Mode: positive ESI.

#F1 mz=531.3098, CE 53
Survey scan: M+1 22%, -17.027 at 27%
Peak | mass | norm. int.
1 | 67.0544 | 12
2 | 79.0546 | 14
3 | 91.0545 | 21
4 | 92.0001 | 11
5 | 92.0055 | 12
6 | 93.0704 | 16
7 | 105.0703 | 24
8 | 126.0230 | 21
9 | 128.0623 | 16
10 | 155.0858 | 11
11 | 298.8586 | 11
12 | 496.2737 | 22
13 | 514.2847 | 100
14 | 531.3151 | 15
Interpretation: Best ion formula, uncertain: C26H47N2O7S+. This ion alone may not settle the call. RT 348 s.
Annotated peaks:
67.0544: C5H7+
79.0546: C6H7+
91.0545: C7H7+
92.0001: C4N2O+•
93.0704: C7H9+
105.0703: C8H9+
126.0230: C2H8NO3S+
128.0623: C10H8+•
155.0858: C12H11+
496.2737: C26H42NO6S+ (loss of H2O + NH3)
514.2847: C26H44NO7S+ (loss of NH3)
531.3151: C26H47N2O7S+ (precursor)

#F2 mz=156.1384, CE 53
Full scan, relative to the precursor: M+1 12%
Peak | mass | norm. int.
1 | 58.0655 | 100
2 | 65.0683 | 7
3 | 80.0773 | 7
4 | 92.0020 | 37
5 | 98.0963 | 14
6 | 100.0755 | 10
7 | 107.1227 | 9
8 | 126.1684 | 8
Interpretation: Ion formula C9H18NO+; adduct and structure open. This scan alone may not settle the call. RT 354 s.
Annotated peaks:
58.0655: C3H8N+ (loss of C6H10O)
98.0963: C6H12N+ (loss of C3H6O)
100.0755: C5H10NO+ (loss of C4H8)

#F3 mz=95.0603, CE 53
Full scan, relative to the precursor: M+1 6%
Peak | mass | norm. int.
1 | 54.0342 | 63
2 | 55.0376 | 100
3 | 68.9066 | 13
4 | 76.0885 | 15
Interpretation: Best ion formula, uncertain: C5H7N2+. Possibly formed in the source. Much of the strong signal is not assigned to this ion. RT 344 s.

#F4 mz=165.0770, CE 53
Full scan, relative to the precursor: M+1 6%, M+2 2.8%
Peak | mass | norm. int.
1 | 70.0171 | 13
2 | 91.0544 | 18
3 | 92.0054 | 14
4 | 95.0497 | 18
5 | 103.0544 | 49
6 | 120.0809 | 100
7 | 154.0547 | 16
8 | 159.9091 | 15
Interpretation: Ion formula C7H9N4O+; adduct and structure open. This scan alone may not settle the call. Much of the strong signal is not assigned to this ion. RT 348 s.

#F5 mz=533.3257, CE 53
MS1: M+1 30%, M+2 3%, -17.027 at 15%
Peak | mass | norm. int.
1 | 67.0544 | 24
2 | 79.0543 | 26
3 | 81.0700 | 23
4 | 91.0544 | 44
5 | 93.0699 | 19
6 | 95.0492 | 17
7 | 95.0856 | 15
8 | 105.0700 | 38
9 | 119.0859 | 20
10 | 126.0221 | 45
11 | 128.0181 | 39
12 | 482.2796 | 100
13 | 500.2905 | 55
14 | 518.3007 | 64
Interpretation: Best ion formula, uncertain: C26H49N2O7S+. RT 357 s.
Annotated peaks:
67.0544: C5H7+
79.0543: C6H7+
81.0700: C6H9+
91.0544: C7H7+
93.0699: C7H9+
95.0492: C6H7O+
95.0856: C7H11+
105.0700: C8H9+
119.0859: C9H11+
126.0221: C2H8NO3S+
500.2905: C25H44N2O6S+•

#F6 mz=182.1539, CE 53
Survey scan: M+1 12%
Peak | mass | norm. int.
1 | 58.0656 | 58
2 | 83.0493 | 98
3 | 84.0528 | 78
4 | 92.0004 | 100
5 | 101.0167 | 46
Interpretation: Ion formula C11H20NO+; adduct and structure open. Much of the strong signal is not assigned to this ion. RT 334 s.

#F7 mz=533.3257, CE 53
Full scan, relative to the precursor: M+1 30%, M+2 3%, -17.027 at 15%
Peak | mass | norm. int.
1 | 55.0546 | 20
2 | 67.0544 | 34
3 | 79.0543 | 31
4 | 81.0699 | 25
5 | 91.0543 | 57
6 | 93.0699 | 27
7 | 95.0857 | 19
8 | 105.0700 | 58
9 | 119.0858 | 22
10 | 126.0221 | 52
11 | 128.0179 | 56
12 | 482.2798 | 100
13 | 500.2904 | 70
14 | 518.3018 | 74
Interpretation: Best ion formula, uncertain: C26H49N2O7S+. RT 357 s.
Annotated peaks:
55.0546: C4H7+
67.0544: C5H7+
79.0543: C6H7+
81.0699: C6H9+
91.0543: C7H7+
93.0699: C7H9+
95.0857: C7H11+
105.0700: C8H9+
119.0858: C9H11+
126.0221: C2H8NO3S+
518.3018: C25H46N2O7S+•

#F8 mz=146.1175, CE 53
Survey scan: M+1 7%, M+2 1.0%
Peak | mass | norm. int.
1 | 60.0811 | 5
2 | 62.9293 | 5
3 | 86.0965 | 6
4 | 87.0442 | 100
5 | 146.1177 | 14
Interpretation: [M]+ of C7H16NO2, probably Acetylcholine, CC(=O)OCC[N+](C)(C)C. Class: Organonitrogen compounds. RT 331 s.
Structure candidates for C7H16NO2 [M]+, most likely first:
Acetylcholine, CC(=O)OCC[N+](C)(C)C, p=0.81
not listed, p=0.19
Annotated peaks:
60.0811: C3H10N+ protonated trimethylamine
86.0965: C5H12N+ (loss of C2H4O2)
87.0442: C4H7O2+ (loss of C3H9N)
146.1177: C7H16NO2+ (precursor)

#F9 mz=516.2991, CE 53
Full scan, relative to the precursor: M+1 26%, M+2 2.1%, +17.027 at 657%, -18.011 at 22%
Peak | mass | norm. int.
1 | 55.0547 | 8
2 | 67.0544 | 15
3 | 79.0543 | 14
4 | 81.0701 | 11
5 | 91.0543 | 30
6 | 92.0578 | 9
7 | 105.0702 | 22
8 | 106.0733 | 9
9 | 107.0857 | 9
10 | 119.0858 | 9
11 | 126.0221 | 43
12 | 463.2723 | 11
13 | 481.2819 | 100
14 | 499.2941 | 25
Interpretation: Ion formula C26H46NO7S+; adduct and structure open. RT 354 s.
Annotated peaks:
55.0547: C4H7+
67.0544: C5H7+
79.0543: C6H7+
81.0701: C6H9+
91.0543: C7H7+
105.0702: C8H9+
107.0857: C8H11+
119.0858: C9H11+
126.0221: C2H8NO3S+
463.2723: C23H43O7S+ (loss of C3H3N)

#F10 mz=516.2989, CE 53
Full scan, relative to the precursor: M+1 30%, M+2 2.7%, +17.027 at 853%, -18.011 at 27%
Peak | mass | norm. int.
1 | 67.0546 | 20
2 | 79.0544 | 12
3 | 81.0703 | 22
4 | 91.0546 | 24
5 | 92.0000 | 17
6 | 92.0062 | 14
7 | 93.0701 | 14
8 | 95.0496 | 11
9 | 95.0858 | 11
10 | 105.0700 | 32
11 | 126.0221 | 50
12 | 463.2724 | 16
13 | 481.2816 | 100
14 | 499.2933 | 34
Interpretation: Ion formula C26H46NO7S+; adduct and structure open. Class: Steroids and steroid derivatives. RT 332 s.
Annotated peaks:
67.0546: C5H7+
79.0544: C6H7+
81.0703: C6H9+
91.0546: C7H7+
93.0701: C7H9+
95.0496: C6H7O+
95.0858: C7H11+
105.0700: C8H9+
126.0221: C2H8NO3S+
463.2724: C23H43O7S+ (loss of C3H3N)

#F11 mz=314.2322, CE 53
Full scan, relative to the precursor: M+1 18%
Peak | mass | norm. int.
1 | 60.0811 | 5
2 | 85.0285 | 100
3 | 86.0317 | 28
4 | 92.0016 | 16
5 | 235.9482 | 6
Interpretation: Best ion formula, uncertain: C17H32NO4+. RT 338 s.
Annotated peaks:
60.0811: C3H10N+
85.0285: C4H5O2+

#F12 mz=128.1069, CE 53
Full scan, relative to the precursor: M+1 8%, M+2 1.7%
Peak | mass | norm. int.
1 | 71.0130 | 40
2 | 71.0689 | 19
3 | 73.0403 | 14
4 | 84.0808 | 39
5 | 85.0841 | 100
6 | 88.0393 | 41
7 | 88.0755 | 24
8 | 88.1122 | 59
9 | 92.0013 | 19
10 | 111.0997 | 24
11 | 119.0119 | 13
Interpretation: Best ion formula, uncertain: C7H14NO+. Much of the strong signal is not assigned to this ion. RT 358 s.

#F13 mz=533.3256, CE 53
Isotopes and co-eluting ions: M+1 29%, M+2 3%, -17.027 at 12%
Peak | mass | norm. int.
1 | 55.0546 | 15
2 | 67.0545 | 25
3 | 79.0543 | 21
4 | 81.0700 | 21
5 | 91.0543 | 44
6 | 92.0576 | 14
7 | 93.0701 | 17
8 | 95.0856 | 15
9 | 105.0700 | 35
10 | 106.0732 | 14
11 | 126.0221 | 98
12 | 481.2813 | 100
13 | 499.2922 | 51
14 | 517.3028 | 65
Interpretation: Best ion formula, uncertain: C26H49N2O7S+. RT 334 s.
Annotated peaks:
55.0546: C4H7+
67.0545: C5H7+
79.0543: C6H7+
81.0700: C6H9+
91.0543: C7H7+
93.0701: C7H9+
95.0856: C7H11+
105.0700: C8H9+
126.0221: C2H8NO3S+

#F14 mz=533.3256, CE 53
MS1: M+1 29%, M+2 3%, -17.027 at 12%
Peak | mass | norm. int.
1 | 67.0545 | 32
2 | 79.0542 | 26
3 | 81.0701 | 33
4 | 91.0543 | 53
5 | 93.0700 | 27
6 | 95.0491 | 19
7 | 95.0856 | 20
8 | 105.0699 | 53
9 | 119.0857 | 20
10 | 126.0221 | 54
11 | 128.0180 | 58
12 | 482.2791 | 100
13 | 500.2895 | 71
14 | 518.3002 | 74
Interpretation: Best ion formula, uncertain: C26H49N2O7S+. RT 335 s.
Annotated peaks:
67.0545: C5H7+
79.0542: C6H7+
81.0701: C6H9+
91.0543: C7H7+
93.0700: C7H9+
95.0491: C6H7O+
95.0856: C7H11+
105.0699: C8H9+
119.0857: C9H11+
126.0221: C2H8NO3S+

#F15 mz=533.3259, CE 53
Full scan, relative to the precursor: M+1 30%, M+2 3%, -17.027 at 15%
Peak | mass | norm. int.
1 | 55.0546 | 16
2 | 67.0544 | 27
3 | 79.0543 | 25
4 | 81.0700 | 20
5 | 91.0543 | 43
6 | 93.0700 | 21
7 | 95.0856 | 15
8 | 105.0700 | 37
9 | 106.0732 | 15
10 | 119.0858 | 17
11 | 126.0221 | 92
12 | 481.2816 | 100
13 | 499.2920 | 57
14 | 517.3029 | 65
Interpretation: Best ion formula, uncertain: C26H49N2O7S+. RT 357 s.
Annotated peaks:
55.0546: C4H7+
67.0544: C5H7+
79.0543: C6H7+
81.0700: C6H9+
91.0543: C7H7+
93.0700: C7H9+
95.0856: C7H11+
105.0700: C8H9+
119.0858: C9H11+
126.0221: C2H8NO3S+

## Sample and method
Sample origin: Mus musculus
Instrument: Thermo Q Exactive Orbitrap
Study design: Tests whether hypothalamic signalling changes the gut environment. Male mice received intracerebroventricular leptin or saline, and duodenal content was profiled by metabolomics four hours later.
Sample metadata: time: 4 h after injection; dose: 3 µg per mouse; material: duodenum intestinal content; treatment: intracerebroventricular leptin; chromatography: HILIC; Merck SeQuant ZIC-HILIC (150 x 2.1 mm, 5 µm)
Study: Rapid modulation of gut microbiota composition by hypothalamic circuits in mice
Repository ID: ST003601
